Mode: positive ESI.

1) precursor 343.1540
105.0343 = 98 C7H5O+; 106.0356 = 4; 163.0756 = 100 C10H11O2+; 164.0789 = 16; 197.0175 = 5;
215.0218 = 9
ID: [M+H]+ of C20H22O5; best candidate, uncertain: Di(propylene glycol) dibenzoate, CC(COCC(C)OC(=O)c1ccccc1)OC(=O)c1ccccc1. Likely class: Benzene and substituted derivatives. Confidence 0.61. Elutes at 4 s.
Structure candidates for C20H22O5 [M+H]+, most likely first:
Di(propylene glycol) dibenzoate, CC(COCC(C)OC(=O)c1ccccc1)OC(=O)c1ccccc1 0.61
2-(2-benzoyloxypropoxy)propyl benzoate, CC(COC(=O)c1ccccc1)OCC(C)OC(=O)c1ccccc1 0.11
3-(3-benzoyloxypropoxy)propyl benzoate, O=C(OCCCOCCCOC(=O)c1ccccc1)c1ccccc1 0.10
2-(1-benzoyloxypropan-2-yloxy)propyl benzoate, CC(COC(=O)c1ccccc1)OC(C)COC(=O)c1ccccc1 0.09
not listed 0.09

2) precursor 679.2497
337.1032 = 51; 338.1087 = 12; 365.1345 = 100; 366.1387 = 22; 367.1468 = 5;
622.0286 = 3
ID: Candidate ion formulas, none certain: C29H43O18+ (score 0.08, explains 95%). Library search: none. Elutes at 9 s.

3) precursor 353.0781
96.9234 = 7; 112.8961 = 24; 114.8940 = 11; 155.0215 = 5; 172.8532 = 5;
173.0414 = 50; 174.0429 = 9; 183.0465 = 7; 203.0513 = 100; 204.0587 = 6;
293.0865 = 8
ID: Best ion formula, uncertain: C15H23NaO2PS2+. A better scan would help confirm this. Elutes at 14 s.

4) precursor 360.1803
105.0335 = 75 C7H5O+; 106.0373 = 7; 155.0020 = 8; 163.0755 = 100 C10H11O2+; 164.0774 = 7;
173.0129 = 8; 191.0223 = 13; 209.0328 = 4; 247.0454 = 10; 285.0604 = 3
ID: [M+NH4]+ of C20H22O5; best candidate, uncertain: Di(propylene glycol) dibenzoate, CC(COCC(C)OC(=O)c1ccccc1)OC(=O)c1ccccc1. Likely class: Benzene and substituted derivatives. Confidence 0.61. Elutes at 28 s.
Structure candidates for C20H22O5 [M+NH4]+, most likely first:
Di(propylene glycol) dibenzoate, CC(COCC(C)OC(=O)c1ccccc1)OC(=O)c1ccccc1 0.61
2-(2-benzoyloxypropoxy)propyl benzoate, CC(COC(=O)c1ccccc1)OCC(C)OC(=O)c1ccccc1 0.14
2-(1-benzoyloxypropan-2-yloxy)propyl benzoate, CC(COC(=O)c1ccccc1)OC(C)COC(=O)c1ccccc1 0.06
3-(3-benzoyloxypropoxy)propyl benzoate, O=C(OCCCOCCCOC(=O)c1ccccc1)c1ccccc1 0.04
not listed 0.15

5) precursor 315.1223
105.0335 = 38 C7H5O+; 106.0375 = 3; 149.0599 = 100 C9H9O2+; 150.0639 = 10
ID: [M+H]+ of C18H18O5; best candidate, uncertain: Diethylene glycol dibenzoate, O=C(OCCOCCOC(=O)c1ccccc1)c1ccccc1. Confidence 0.56. Elutes at 36 s.
Structure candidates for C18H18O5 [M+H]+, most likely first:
Diethylene glycol dibenzoate, O=C(OCCOCCOC(=O)c1ccccc1)c1ccccc1 0.56
not listed 0.44

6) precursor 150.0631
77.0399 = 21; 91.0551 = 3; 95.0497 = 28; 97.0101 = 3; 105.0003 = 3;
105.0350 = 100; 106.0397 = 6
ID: Composition C9H9O2+; not identified further. What was isolated is the M+1 isotope of that ion. Confidence 0.97. Elutes at 38 s.

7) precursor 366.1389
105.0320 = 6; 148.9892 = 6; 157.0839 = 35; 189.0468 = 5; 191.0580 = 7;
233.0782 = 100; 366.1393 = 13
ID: Candidate ion formulas, none certain: C18H24NO5S+ (score 0.27, explains 100%). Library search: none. Elutes at 44 s.

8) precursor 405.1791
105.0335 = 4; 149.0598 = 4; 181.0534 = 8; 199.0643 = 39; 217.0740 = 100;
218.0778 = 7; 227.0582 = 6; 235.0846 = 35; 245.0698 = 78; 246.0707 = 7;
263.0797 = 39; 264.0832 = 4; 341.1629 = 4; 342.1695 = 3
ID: Candidate ion formulas, none certain: C19H25N4O6+ (score 0.16, explains 100%). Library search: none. Elutes at 58 s.

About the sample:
Species: Homo sapiens
Instrument: maXis
Preparation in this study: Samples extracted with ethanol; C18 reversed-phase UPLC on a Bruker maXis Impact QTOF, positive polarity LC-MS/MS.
Clinical group: healthy late preterm infant
Method: C18 RP-UPLC maXis Impact positive mode
Material: oral cavity swab
